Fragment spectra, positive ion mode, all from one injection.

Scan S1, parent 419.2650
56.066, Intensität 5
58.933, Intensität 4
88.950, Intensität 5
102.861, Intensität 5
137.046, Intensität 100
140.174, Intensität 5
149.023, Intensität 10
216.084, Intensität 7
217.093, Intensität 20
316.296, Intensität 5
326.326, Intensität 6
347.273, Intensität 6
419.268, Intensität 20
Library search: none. Tentative formulas, best first: C22H35N4O4+, score 0.20. Low-mass fragments fit 137.046 C5H5N4O+. Observed at 1075 s.

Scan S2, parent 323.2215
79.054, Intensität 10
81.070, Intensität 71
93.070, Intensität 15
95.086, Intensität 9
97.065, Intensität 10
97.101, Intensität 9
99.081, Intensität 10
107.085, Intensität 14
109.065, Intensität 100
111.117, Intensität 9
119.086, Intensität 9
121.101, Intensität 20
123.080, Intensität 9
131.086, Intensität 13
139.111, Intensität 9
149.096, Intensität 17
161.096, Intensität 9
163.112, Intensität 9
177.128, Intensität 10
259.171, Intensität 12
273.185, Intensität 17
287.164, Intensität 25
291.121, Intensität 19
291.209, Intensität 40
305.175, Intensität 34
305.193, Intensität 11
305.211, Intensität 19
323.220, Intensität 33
A weak lead: FA 18:4;O2 methyl ester, C19H30O4, [M+H]+. Confidence 0.51. Observed at 1075 s.
Assigned peaks: 79.054 C6H7+; 81.070 C6H9+; 93.070 C7H9+; 95.086 C7H11+; 97.065 C6H9O+; 97.101 C7H13+; 99.081 C6H11O+; 107.085 C8H11+; 109.065 C7H9O+; 111.117 C8H15+; 119.086 C9H11+; 123.080 C8H11O+; 131.086 C10H11+; 139.111 C9H15O+; 149.096 C10H13O+; 161.096 C11H13O+; 163.112 C11H15O+; 177.128 C12H17O+; 273.185 C18H25O2+ loss of CH6O2; 305.211 C19H29O3+ loss of H2O; 323.220 C19H31O4+ (precursor)

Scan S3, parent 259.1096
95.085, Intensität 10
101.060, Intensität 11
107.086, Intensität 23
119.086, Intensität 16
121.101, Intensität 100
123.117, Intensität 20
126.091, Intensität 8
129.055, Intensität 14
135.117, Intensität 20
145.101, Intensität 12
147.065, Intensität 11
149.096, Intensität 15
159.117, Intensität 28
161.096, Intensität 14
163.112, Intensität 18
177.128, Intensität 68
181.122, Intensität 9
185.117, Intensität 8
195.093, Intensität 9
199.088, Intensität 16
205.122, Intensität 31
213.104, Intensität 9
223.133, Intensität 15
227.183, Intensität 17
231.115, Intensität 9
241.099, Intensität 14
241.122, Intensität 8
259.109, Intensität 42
Best ion formula, uncertain: C13H20ClO3+. Confidence 0.65. Observed at 1076 s.
Assigned peaks: 95.085 C7H11+; 101.060 C5H9O2+; 107.086 C8H11+; 119.086 C9H11+; 123.117 C9H15+; 129.055 C6H9O3+; 135.117 C10H15+; 145.101 C11H13+; 149.096 C10H13O+; 159.117 C12H15+ loss of CH5ClO3; 161.096 C11H13O+ loss of C2H7ClO2; 163.112 C11H15O+ loss of C2H5ClO2; 177.128 C12H17O+ loss of CH3ClO2; 181.122 C11H17O2+ loss of C2H3ClO; 185.117 C10H17O3+ loss of C3H3Cl; 195.093 C12H16Cl+ loss of CH2O2 + H2O; 199.088 C11H16ClO+ loss of C2H4O2; 205.122 C13H17O2+ loss of H3ClO; 213.104 C12H18ClO+ loss of CH2O2; 223.133 C13H19O3+ loss of HCl; 231.115 C12H20ClO2+ loss of CO; 241.099 C13H18ClO2+ loss of H2O; 259.109 C13H20ClO3+ (precursor)

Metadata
Source given for the study: environmental samples
Preparation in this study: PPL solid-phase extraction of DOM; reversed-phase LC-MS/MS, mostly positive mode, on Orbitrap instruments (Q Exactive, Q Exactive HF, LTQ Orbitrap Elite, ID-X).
Material: algae extract
Extract: PPL solid-phase extraction
Method: laboratory 24
Data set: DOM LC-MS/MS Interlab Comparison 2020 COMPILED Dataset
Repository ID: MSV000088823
